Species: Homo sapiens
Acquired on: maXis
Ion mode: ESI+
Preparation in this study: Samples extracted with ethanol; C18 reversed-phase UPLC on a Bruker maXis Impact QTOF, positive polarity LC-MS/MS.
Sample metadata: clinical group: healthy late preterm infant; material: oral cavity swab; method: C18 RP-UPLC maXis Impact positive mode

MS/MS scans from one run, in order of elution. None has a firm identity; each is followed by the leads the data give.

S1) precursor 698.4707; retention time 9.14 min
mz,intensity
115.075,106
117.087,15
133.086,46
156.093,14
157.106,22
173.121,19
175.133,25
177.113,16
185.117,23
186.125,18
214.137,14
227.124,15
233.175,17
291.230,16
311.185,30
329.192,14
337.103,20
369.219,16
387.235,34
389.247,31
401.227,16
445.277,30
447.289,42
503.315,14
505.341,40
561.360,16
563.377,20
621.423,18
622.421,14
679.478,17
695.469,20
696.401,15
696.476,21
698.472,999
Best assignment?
Tentative composition C38H69NO8P+. A better scan would help confirm this. (p = 0.73).
Peak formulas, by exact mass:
- m/z 115.075 C6H11O2+
- m/z 175.133 C9H19O3+
- m/z 185.117 C10H17O3+
- m/z 233.175 C12H25O4+
- m/z 291.230 C19H31O2+
- m/z 311.185 C17H27O5+
- m/z 389.247 C20H38O5P+
- m/z 401.227 C17H38O8P+
- m/z 447.289 C23H44O6P+
- m/z 503.315 C26H48O7P+
- m/z 561.360 C29H54O8P+
- m/z 563.377 C29H56O8P+
- m/z 622.421 C35H61NO6P+ (C3H8O2 lost)
- m/z 698.472 C38H69NO8P+ (precursor)

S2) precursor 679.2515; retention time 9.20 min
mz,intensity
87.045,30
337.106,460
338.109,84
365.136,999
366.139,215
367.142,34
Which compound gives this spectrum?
Formula candidates: C40H39O10+ (score 0.10, explains 93%).

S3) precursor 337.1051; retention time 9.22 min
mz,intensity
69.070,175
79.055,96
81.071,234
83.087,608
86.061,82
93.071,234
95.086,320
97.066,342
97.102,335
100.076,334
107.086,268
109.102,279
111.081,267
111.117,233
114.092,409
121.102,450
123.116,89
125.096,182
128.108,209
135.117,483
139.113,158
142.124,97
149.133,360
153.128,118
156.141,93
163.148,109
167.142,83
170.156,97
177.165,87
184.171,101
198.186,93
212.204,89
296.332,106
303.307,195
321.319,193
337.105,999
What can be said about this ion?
Tentative composition C18H18NaO5+. A better scan would help confirm this. (p = 0.83).
Peak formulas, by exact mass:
- m/z 69.070 C5H9+
- m/z 79.055 C6H7+
- m/z 81.071 C6H9+
- m/z 83.087 C6H11+
- m/z 93.071 C7H9+
- m/z 95.086 C7H11+
- m/z 97.066 C6H9O+
- m/z 97.102 C7H13+
- m/z 107.086 C8H11+
- m/z 109.102 C8H13+
- m/z 111.081 C7H11O+
- m/z 121.102 C9H13+
- m/z 125.096 C8H13O+
- m/z 135.117 C10H15+
- m/z 337.105 C18H18NaO5+ (precursor)

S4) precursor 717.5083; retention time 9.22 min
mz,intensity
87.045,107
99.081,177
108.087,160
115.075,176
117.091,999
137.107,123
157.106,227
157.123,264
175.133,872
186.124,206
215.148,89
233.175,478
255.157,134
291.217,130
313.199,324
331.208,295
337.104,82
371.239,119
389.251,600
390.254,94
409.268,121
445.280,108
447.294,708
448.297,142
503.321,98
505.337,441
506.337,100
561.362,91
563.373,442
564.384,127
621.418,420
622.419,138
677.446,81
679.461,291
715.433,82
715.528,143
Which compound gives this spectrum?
Formula candidates: C46H69O6+ (score 0.22, explains 85%); C38H73N2O8S+ (score 0.08, explains 89%). Fragments with one fitting formula: 87.045 C4H7O2+.

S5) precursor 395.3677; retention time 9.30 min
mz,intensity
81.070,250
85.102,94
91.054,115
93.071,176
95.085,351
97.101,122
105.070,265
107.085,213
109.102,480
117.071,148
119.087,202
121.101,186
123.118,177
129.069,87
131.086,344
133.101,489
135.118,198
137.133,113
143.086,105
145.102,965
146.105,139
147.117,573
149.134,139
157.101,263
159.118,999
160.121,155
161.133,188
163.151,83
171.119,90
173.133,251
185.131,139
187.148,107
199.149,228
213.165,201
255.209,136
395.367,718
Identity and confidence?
Likely formula C29H50O2 ([M+H-2H2O]+, ion C29H47+). Likely class: Steroids and steroid derivatives. (p = 0.90).
Peak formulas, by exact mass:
- m/z 81.070 C6H9+
- m/z 85.102 C6H13+
- m/z 91.054 C7H7+
- m/z 93.071 C7H9+
- m/z 95.085 C7H11+
- m/z 97.101 C7H13+
- m/z 105.070 C8H9+
- m/z 107.085 C8H11+
- m/z 109.102 C8H13+
- m/z 117.071 C9H9+
- m/z 119.087 C9H11+
- m/z 121.101 C9H13+
- m/z 123.118 C9H15+
- m/z 129.069 C10H9+
- m/z 131.086 C10H11+
- m/z 133.101 C10H13+
- m/z 135.118 C10H15+
- m/z 137.133 C10H17+
- m/z 143.086 C11H11+
- m/z 145.102 C11H13+
- m/z 147.117 C11H15+
- m/z 149.134 C11H17+
- m/z 157.101 C12H13+
- m/z 159.118 C12H15+
- m/z 161.133 C12H17+
- m/z 171.119 C13H15+
- m/z 173.133 C13H17+
- m/z 185.131 C14H17+
- m/z 187.148 C14H19+
- m/z 199.149 C15H19+
- m/z 213.165 C16H21+
- m/z 255.209 C19H27+
- m/z 395.367 C29H47+ (precursor)

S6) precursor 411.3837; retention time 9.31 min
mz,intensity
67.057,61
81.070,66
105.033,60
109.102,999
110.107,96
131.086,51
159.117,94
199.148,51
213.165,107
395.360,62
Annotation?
Likely formula C26H50O3 ([M+H]+, ion C26H51O3+). A better scan would help confirm this. (p = 0.88).
Peak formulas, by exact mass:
- m/z 81.070 C6H9+
- m/z 109.102 C8H13+
- m/z 131.086 C10H11+
- m/z 159.117 C12H15+

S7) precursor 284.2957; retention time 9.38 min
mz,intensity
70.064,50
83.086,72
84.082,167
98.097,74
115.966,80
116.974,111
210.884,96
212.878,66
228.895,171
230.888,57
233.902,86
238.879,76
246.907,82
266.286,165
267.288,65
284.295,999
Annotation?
Likely formula C18H37NO ([M+H]+, ion C18H38NO+).

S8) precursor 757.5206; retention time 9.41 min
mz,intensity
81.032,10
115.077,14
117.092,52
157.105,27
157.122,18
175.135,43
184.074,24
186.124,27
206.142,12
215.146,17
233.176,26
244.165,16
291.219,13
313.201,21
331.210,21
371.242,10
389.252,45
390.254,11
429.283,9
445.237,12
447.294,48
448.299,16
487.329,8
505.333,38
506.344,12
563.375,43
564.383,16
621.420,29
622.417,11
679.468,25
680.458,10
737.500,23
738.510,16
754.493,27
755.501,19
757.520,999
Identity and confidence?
Tentative composition C42H75N2NaO6P+. Another ion of the same compound would help confirm this. (p = 0.84).
Peak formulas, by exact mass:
- m/z 115.077 C6H11O2+
- m/z 117.092 C6H13O2+
- m/z 157.122 C9H17O2+
- m/z 186.124 C11H17NNa+
- m/z 215.146 C15H19O+
- m/z 244.165 C14H23NNaO+
- m/z 429.283 C20H43N2NaO4P+
- m/z 622.417 C33H62NNaO6P+
- m/z 757.520 C42H75N2NaO6P+ (precursor)

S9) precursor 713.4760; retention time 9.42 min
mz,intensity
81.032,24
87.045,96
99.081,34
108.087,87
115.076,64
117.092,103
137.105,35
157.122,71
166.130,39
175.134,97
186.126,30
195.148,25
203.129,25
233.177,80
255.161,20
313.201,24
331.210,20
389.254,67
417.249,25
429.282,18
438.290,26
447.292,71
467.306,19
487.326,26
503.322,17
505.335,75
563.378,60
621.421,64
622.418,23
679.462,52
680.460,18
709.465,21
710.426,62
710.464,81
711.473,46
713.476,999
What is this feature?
Losses from the precursor: C3H9NO2 to 622.418. Fragments with one fitting formula: 87.045 C4H7O2+.

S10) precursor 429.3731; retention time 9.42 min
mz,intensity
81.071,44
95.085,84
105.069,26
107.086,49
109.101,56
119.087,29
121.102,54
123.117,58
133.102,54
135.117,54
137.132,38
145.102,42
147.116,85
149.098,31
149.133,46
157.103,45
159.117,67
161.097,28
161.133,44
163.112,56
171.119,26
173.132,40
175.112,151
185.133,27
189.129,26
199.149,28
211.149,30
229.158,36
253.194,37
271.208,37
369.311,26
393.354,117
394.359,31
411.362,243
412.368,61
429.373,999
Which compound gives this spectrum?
Tentatively CCC(CCC(C)C1CCC2C3C(=O)C=C4CC(O)CCC4(C)C3CCC12C)C(C)C or a related isomer (C29H48O2, [M+H]+). Likely class: Steroids and steroid derivatives. (p = 0.51).
Peak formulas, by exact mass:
- m/z 81.071 C6H9+
- m/z 95.085 C7H11+
- m/z 105.069 C8H9+
- m/z 107.086 C8H11+
- m/z 109.101 C8H13+
- m/z 119.087 C9H11+
- m/z 121.102 C9H13+
- m/z 123.117 C9H15+
- m/z 133.102 C10H13+
- m/z 135.117 C10H15+
- m/z 137.132 C10H17+
- m/z 145.102 C11H13+
- m/z 147.116 C11H15+
- m/z 149.098 C10H13O+
- m/z 149.133 C11H17+
- m/z 157.103 C12H13+
- m/z 159.117 C12H15+
- m/z 161.097 C11H13O+
- m/z 161.133 C12H17+
- m/z 163.112 C11H15O+
- m/z 171.119 C13H15+
- m/z 173.132 C13H17+
- m/z 175.112 C12H15O+
- m/z 185.133 C14H17+
- m/z 189.129 C13H17O+
- m/z 199.149 C15H19+
- m/z 211.149 C16H19+
- m/z 229.158 C16H21O+
- m/z 271.208 C19H27O+
- m/z 393.354 C29H45+ (2 H2O lost)
- m/z 411.362 C29H47O+ (H2O lost)
- m/z 429.373 C29H49O2+ (precursor)
Ranked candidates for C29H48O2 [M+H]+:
- CCC(CCC(C)C1CCC2C3C(=O)C=C4CC(O)CCC4(C)C3CCC12C)C(C)C, p=0.35
- CCC(CCC(C)C1CCC2C3C(C=O)=C4CC(O)CCC4(C)C3CCC12C)C(C)C, p=0.07
- Stigmastane-3,6-dione, CCC(CCC(C)C1CCC2C3CC(=O)C4CC(=O)CCC4(C)C3CCC12C)C(C)C, p=0.05
- not listed, p=0.53

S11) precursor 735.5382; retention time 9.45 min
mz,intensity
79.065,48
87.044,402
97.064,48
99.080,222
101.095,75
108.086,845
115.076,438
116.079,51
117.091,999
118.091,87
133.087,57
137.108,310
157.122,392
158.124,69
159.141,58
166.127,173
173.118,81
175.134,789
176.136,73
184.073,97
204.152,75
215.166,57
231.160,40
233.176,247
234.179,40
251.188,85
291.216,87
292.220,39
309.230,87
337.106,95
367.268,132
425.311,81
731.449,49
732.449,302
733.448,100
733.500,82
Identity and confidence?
Tentative composition C42H76N2O6P+. A better scan would help confirm this. (p = 0.77).
Peak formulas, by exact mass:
- m/z 87.044 C4H7O2+
- m/z 97.064 C6H9O+
- m/z 99.080 C6H11O+
- m/z 101.095 C6H13O+
- m/z 115.076 C6H11O2+
- m/z 117.091 C6H13O2+
- m/z 157.122 C9H17O2+
- m/z 175.134 C9H19O3+
- m/z 184.073 C5H15NO4P+
- m/z 367.268 C25H35O2+

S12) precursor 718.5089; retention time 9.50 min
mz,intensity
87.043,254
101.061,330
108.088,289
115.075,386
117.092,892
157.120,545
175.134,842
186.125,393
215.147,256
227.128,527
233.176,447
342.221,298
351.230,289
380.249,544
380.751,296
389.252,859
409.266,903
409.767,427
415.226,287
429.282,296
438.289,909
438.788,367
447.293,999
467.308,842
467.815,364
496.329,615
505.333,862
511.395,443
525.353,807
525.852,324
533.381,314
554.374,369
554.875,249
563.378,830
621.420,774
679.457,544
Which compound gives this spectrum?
Tentative composition C42H73NO6P+. Another ion of the same compound would help confirm this. (p = 0.58).
Peak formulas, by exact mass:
- m/z 87.043 C4H7O2+
- m/z 101.061 C5H9O2+
- m/z 115.075 C6H11O2+
- m/z 117.092 C6H13O2+
- m/z 175.134 C9H19O3+
- m/z 389.252 C27H33O2+
- m/z 415.226 C21H36O6P+

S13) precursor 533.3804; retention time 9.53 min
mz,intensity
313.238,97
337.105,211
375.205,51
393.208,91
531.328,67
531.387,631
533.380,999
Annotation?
Tentative composition C30H54NaO6+. Another ion of the same compound would help confirm this.

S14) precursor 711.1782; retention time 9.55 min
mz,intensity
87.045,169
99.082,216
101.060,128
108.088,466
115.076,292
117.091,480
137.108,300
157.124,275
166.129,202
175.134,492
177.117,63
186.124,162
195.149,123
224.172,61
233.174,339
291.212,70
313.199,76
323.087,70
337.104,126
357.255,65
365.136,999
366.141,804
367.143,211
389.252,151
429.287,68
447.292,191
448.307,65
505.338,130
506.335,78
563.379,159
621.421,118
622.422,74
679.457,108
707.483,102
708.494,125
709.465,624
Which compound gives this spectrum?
Fragments with one fitting formula: 137.108 C8H13N2+, 87.045 C4H7O2+.

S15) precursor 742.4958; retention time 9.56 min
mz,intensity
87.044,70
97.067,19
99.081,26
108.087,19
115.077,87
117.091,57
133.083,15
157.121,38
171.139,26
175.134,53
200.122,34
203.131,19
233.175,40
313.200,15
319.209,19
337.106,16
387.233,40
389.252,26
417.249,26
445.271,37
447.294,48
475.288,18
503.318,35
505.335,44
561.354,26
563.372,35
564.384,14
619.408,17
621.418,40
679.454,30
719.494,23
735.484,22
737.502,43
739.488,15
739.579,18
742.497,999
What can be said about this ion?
Fragments with one fitting formula: 97.067 C6H9O+, 87.044 C4H7O2+.
